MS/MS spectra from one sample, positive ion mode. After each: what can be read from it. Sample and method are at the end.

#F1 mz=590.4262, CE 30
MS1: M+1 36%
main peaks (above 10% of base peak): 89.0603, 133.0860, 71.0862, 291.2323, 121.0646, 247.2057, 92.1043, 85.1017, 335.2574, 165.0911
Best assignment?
[M+NH4]+ of C31H56O9; a weak lead is CCCCCCCCCc1ccc(OCCOCCOCCOCCOCCOCCOCCOCCO)cc1 or something close to it. Class: Phenol ethers. Confidence 0.53. Retention time: 90 s.
Assigned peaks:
71.0862 = C5H11+
85.1017 = C6H13+
121.0646 = C8H9O+
165.0911 = C10H13O2+
247.2057 = C17H27O+
291.2323 = C19H31O2+
Candidates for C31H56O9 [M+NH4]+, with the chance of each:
CCCCCCCCCc1ccc(OCCOCCOCCOCCOCCOCCOCCOCCO)cc1: 0.42
CCCCCCC(C)(C)c1ccc(OCCOCCOCCOCCOCCOCCOCCOCCO)cc1: 0.07
CCC(C)CCC(CC)c1ccc(OCCOCCOCCOCCOCCOCCOCCOCCO)cc1: 0.03
none of these: 0.48

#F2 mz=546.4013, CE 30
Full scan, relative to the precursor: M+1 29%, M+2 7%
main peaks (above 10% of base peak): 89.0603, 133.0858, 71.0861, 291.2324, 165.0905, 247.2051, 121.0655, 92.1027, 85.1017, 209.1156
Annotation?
Formula: undetermined. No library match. Retention time: 91 s.

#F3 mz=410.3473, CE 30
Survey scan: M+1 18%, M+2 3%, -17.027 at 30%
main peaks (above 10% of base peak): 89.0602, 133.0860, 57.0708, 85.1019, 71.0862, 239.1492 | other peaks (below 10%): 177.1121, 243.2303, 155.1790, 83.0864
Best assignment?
[M+NH4]+ of C21H44O6; a weak lead is 2-[2-[2-[2-(2-undecoxyethoxy)ethoxy]ethoxy]ethoxy]ethanol, CCCCCCCCCCCOCCOCCOCCOCCOCCO or something close to it. Class: Organooxygen compounds. Confidence 0.56. Retention time: 92 s.
Assigned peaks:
57.0708 = C4H9+
71.0862 = C5H11+
83.0864 = C6H11+
85.1019 = C6H13+
155.1790 = C11H23+
239.1492 = C10H23O6+ (loss of C11H25N)
Candidates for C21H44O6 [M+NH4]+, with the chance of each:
2-[2-[2-[2-(2-undecoxyethoxy)ethoxy]ethoxy]ethoxy]ethanol, CCCCCCCCCCCOCCOCCOCCOCCOCCO: 0.56
CC(C)CCCCCCCCOCCOCCOCCOCCOCCO: 0.06
CCCCCCCC(C)CCOCCOCCOCCOCCOCCO: 0.05
CCC(C)CCCCCCCOCCOCCOCCOCCOCCO: 0.05
none of these: 0.28

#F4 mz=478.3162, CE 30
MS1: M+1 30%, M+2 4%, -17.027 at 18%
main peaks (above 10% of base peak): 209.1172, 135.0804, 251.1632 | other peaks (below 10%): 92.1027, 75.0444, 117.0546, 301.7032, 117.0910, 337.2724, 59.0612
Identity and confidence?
[M+NH4]+ of C27H40O6; best candidate, uncertain: CC(C)OCC(O)COc1ccc(C(C)(C)c2ccc(OCC(O)COC(C)C)cc2)cc1. Class: Benzene and substituted derivatives. Confidence 0.59. Retention time: 92 s.
Assigned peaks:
75.0444 = C3H7O2+
117.0546 = C5H9O3+
117.0910 = C6H13O2+
135.0804 = C9H11O+
209.1172 = C12H17O3+
Candidates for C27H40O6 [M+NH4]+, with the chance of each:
CC(C)OCC(O)COc1ccc(C(C)(C)c2ccc(OCC(O)COC(C)C)cc2)cc1: 0.59
none of these: 0.41

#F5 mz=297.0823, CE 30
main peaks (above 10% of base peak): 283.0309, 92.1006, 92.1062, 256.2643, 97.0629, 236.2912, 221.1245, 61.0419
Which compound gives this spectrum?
Likely metal adduct ion. A better scan would help confirm this. Confidence 0.75. Retention time: 92 s.

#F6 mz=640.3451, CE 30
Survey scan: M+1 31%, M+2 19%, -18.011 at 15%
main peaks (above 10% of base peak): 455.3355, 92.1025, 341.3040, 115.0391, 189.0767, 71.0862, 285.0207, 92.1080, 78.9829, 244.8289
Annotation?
The ion is C29H55NO12P+. A better scan would help confirm this. Retention time: 93 s.

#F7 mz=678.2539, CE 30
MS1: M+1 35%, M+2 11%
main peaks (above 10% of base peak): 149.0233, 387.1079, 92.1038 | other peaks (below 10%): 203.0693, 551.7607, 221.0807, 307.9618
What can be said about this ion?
C36H40NO12+; most likely C36H36O12 as [M+NH4]+. No structure assigned. Confidence 0.75. Retention time: 93 s.
Assigned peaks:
149.0233 = C8H5O3+
221.0807 = C12H13O4+
387.1079 = C20H19O8+
Candidates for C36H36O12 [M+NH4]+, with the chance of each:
O=C1OCCCCOC(=O)c2ccc(cc2)C(=O)OCCCCOC(=O)c2ccc(cc2)C(=O)OCCCCOC(=O)c2ccc1cc2: 0.49
none of these: 0.51

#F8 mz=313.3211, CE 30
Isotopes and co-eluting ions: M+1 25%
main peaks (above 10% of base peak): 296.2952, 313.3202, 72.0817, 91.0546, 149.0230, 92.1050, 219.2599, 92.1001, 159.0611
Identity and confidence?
Losses from the precursor: NH3 to 296.2952. Formula: undetermined. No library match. Retention time: 93 s.

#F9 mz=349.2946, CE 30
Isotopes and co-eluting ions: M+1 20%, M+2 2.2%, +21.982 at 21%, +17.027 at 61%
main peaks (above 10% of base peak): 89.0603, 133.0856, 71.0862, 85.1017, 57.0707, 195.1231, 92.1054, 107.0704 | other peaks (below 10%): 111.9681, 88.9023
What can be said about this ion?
Likely 2-[2-[2-(2-undecoxyethoxy)ethoxy]ethoxy]ethanol, CCCCCCCCCCCOCCOCCOCCOCCO or a close isomer (C19H40O5, [M+H]+). Class: Organooxygen compounds. Confidence 0.71. Retention time: 94 s.
Assigned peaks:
57.0707 = C4H9+
71.0862 = C5H11+
85.1017 = C6H13+
107.0704 = C4H11O3+
195.1231 = C8H19O5+ (loss of C11H22)
Candidates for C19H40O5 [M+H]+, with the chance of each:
2-[2-[2-(2-undecoxyethoxy)ethoxy]ethoxy]ethanol, CCCCCCCCCCCOCCOCCOCCOCCO: 0.71
none of these: 0.29

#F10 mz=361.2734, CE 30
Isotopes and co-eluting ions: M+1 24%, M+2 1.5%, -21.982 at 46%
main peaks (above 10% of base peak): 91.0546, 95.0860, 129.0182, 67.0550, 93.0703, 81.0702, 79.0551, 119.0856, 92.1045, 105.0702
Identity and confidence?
Tentatively the lipid MG 20:4 (C23H38O4, [M+H-H2O]+). Confidence 0.69. Retention time: 94 s.
Assigned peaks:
67.0550 = C5H7+
79.0551 = C6H7+
81.0702 = C6H9+
91.0546 = C7H7+
93.0703 = C7H9+
95.0860 = C7H11+
105.0702 = C8H9+
119.0856 = C9H11+

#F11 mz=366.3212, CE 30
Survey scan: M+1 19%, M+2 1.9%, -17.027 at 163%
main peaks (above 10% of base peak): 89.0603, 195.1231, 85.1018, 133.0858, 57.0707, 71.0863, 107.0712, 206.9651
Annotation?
[M+NH4]+ of C19H40O5; a weak lead is 2-[2-[2-(2-undecoxyethoxy)ethoxy]ethoxy]ethanol, CCCCCCCCCCCOCCOCCOCCOCCO or something close to it. Class: Organooxygen compounds. Confidence 0.68. Retention time: 94 s.
Assigned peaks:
57.0707 = C4H9+
71.0863 = C5H11+
85.1018 = C6H13+
107.0712 = C4H11O3+
195.1231 = C8H19O5+ (loss of C11H25N)
Candidates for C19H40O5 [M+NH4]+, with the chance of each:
2-[2-[2-(2-undecoxyethoxy)ethoxy]ethoxy]ethanol, CCCCCCCCCCCOCCOCCOCCOCCO: 0.68
none of these: 0.32

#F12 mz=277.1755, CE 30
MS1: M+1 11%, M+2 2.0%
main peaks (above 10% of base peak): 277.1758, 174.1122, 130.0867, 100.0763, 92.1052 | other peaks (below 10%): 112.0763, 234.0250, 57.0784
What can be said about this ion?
Tentative composition C12H25N2O5+. Confidence 0.81. Retention time: 94 s.
Assigned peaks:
100.0763 = C5H10NO+ (loss of C7H15NO4)
112.0763 = C6H10NO+ (loss of C6H15NO4)
130.0867 = C6H12NO2+ (loss of C6H13NO3)
174.1122 = C8H16NO3+ (loss of C4H9NO2)
277.1758 = C12H25N2O5+ (precursor)

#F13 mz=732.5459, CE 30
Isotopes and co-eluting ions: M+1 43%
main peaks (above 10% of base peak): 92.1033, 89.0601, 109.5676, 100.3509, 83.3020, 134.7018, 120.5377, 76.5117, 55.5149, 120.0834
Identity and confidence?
Tentative composition C36H78NO13+. A better scan would help confirm this. Some main peaks are unassigned, so the spectrum may be mixed. Retention time: 94 s.

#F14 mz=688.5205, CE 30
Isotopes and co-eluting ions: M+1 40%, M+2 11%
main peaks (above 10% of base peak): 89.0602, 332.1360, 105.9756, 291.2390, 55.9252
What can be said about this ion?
The ion is C34H74NO12+. A better scan would help confirm this. Retention time: 95 s.

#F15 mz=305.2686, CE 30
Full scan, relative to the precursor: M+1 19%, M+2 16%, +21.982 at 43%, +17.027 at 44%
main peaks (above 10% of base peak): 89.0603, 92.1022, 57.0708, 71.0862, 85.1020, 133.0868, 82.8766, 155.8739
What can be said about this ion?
[M+H]+ of C17H36O4; a weak lead is 2-[2-(2-undecoxyethoxy)ethoxy]ethanol, CCCCCCCCCCCOCCOCCOCCO or something close to it. Class: Organooxygen compounds. Confidence 0.55. Retention time: 95 s.
Assigned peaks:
57.0708 = C4H9+
71.0862 = C5H11+
85.1020 = C6H13+
Candidates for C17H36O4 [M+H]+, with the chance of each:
2-[2-(2-undecoxyethoxy)ethoxy]ethanol, CCCCCCCCCCCOCCOCCOCCO: 0.55
none of these: 0.45

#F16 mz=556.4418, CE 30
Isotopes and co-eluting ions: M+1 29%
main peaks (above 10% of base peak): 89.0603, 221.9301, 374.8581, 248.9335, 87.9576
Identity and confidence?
C28H62NO9+; most likely C28H58O9 as [M+NH4]+. No structure assigned. Some main peaks are unassigned, so the spectrum may be mixed. Retention time: 96 s.

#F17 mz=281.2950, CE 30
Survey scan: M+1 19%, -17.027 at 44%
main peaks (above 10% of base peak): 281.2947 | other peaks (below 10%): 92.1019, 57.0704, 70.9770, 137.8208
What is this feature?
The ion is C18H37N2+. This ion alone may not settle the call. Retention time: 96 s.

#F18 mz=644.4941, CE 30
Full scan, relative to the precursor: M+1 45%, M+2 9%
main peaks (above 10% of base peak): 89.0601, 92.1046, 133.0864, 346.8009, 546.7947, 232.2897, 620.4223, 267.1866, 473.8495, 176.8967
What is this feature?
[M+NH4]+ of C32H66O11; a weak lead is CCCCCCCCCCCCOCCOCCOCCOCCOCCOCCOCCOCCOCCOCCO or something close to it. Some main peaks are unassigned, so the spectrum may be mixed. Retention time: 96 s.

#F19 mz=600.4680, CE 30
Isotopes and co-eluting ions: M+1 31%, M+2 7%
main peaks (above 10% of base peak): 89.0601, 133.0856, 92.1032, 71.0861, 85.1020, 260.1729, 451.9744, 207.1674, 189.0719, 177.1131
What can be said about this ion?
Likely Polidocanol, CCCCCCCCCCCCOCCOCCOCCOCCOCCOCCOCCOCCOCCO or a close isomer (C30H62O10, [M+NH4]+). Class: Organooxygen compounds. Confidence 0.70. Retention time: 97 s.
Assigned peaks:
71.0861 = C5H11+
85.1020 = C6H13+
89.0601 = C4H9O2+
133.0856 = C6H13O3+
177.1131 = C8H17O4+
Candidates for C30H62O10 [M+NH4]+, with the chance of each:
Polidocanol, CCCCCCCCCCCCOCCOCCOCCOCCOCCOCCOCCOCCOCCO: 0.70
none of these: 0.30

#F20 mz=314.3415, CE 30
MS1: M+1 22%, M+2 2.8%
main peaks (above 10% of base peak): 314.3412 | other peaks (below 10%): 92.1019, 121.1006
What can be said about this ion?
The ion is C20H44NO+. A better scan would help confirm this. Retention time: 98 s.

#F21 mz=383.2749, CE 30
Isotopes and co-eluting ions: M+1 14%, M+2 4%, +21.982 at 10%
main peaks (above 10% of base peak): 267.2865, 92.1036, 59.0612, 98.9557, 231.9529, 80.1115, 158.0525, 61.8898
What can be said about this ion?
The ion is C18H41NO5P+. The selected precursor is its M+1 isotope peak. Retention time: 98 s.

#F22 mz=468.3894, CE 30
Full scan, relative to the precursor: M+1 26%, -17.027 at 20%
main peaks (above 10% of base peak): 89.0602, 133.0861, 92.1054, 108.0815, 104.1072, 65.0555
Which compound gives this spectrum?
Tentative composition C24H54NO7+. Confidence 0.57. Retention time: 98 s.

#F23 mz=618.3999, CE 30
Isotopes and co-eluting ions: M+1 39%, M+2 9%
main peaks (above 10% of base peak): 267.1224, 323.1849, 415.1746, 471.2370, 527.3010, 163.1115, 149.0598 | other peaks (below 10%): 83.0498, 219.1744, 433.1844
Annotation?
C35H56NO8+; most likely C35H52O8 as [M+NH4]+. No structure assigned. Retention time: 99 s.

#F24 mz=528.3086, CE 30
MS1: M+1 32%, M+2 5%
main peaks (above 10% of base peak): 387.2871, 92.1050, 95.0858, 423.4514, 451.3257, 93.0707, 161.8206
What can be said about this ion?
Tentative composition C27H47NO7P+. Retention time: 99 s.

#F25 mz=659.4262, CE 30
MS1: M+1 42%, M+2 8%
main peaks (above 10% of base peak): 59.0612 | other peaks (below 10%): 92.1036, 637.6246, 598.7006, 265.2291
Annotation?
Tentative composition C37H59N2O8+. This ion alone may not settle the call. Confidence 0.75. Retention time: 99 s.
Assigned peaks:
59.0612 = C2H7N2+
265.2291 = C16H29N2O+

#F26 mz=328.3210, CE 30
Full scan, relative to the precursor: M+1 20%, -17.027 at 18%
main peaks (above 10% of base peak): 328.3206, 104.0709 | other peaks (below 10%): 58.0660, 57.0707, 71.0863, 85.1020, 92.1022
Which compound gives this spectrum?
Likely carboxymethyl-hexadecyl-dimethylazanium, CCCCCCCCCCCCCCCC[N+](C)(C)CC(=O)[O-] or a close isomer (C20H41NO2, [M+H]+). Class: Carboxylic acids and derivatives. Confidence 0.81. Retention time: 99 s.
Assigned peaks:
57.0707 = C4H9+
58.0660 = C3H8N+
71.0863 = C5H11+
85.1020 = C6H13+
104.0709 = C4H10NO2+
328.3206 = C20H42NO2+ (precursor)
Candidates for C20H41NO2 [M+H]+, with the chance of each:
carboxymethyl-hexadecyl-dimethylazanium, CCCCCCCCCCCCCCCC[N+](C)(C)CC(=O)[O-]: 0.81
none of these: 0.19

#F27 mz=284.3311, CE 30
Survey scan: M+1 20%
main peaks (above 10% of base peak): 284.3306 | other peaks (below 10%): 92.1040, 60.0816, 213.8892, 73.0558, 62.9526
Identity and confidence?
The ion is C19H42N+. Retention time: 99 s.

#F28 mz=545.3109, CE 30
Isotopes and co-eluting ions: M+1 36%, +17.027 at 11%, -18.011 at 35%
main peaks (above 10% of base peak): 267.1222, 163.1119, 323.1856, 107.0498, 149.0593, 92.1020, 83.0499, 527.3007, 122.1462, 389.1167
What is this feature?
Formula: undetermined. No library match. Retention time: 99 s.

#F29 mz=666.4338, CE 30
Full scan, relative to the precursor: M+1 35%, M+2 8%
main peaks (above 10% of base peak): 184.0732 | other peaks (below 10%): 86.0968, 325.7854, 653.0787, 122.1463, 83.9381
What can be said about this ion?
Tentatively the lipid PC 25:1;O2 (C33H64NO10P, [M+H]+). Confidence 0.57. Retention time: 100 s.
Assigned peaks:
86.0968 = C5H12N+
184.0732 = C5H15NO4P+

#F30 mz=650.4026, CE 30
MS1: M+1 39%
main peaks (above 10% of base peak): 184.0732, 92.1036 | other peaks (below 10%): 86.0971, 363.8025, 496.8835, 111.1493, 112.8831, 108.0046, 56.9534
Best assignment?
Tentatively the lipid PC 24:2;O2 (C32H61NO10P, [M]+). A better scan would help confirm this. Confidence 0.69. Retention time: 100 s.
Assigned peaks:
86.0971 = C5H12N+
184.0732 = C5H15NO4P+

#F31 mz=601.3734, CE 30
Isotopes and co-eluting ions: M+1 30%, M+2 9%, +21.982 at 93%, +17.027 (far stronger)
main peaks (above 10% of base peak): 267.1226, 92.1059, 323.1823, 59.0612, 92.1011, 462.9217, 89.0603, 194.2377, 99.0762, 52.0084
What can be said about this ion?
Tentative composition C35H53O8+. This ion alone may not settle the call. Some main peaks are unassigned, so the spectrum may be mixed. Retention time: 101 s.

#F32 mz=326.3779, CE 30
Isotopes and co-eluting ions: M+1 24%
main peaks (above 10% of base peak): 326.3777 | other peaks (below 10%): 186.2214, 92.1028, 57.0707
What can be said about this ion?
Likely Didecyl-dimethylammonium, CCCCCCCCCC[N+](C)(C)CCCCCCCCCC or a close isomer (C22H48N, [M]+). Class: Organonitrogen compounds. Confidence 0.90. Retention time: 101 s.
Assigned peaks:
57.0707 = C4H9+
186.2214 = C12H28N+ (loss of C10H20)
326.3777 = C22H48N+ (precursor)
Candidates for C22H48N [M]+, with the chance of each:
Didecyl-dimethylammonium, CCCCCCCCCC[N+](C)(C)CCCCCCCCCC: 0.90
none of these: 0.10

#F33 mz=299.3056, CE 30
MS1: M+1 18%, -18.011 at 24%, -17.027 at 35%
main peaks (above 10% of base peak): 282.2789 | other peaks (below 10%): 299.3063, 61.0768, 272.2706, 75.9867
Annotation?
The ion is C18H39N2O+. Retention time: 102 s.

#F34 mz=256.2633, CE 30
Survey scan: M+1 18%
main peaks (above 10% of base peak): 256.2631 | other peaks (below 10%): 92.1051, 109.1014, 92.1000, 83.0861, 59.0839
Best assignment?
Tentative composition C16H34NO+. Retention time: 102 s.

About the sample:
Source: Homo sapiens
MS platform: Thermo Q Exactive Orbitrap
Method: lipidomics, positive mode
Material: cultured CD34+-derived reticulocytes
Extract: MeOH:MeCN:H2O (5:3:2)
Dataset: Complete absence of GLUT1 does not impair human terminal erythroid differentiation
